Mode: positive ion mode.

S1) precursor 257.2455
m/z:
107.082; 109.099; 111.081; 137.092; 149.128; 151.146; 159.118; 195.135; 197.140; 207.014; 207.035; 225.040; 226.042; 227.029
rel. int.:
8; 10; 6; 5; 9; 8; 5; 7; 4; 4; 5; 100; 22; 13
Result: Best ion formula, uncertain: C16H33O2+. This spectrum alone may not be enough to confirm it. Much of the strong signal is not assigned to this ion. Eluted at 280 s.

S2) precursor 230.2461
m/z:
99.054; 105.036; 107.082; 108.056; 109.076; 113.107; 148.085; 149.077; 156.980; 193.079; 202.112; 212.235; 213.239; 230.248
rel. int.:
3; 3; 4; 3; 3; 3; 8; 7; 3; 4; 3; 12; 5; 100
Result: Best ion formula, uncertain: C14H32NO+. A better scan would help confirm this. Eluted at 297 s.

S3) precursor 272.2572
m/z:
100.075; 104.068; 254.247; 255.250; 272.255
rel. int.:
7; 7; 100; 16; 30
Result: Ion formula C16H34NO2+; adduct and structure open. A better scan would help confirm this. Confidence 0.94. Eluted at 303 s.
Annotated peaks: 254.247: C16H32NO+ (loss of H2O); 100.075: C5H10NO+

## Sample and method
MS platform: maXis
Sample: method: C18 reversed phase LC, maXis Q-TOF, ESI positive; run type: blank
Title: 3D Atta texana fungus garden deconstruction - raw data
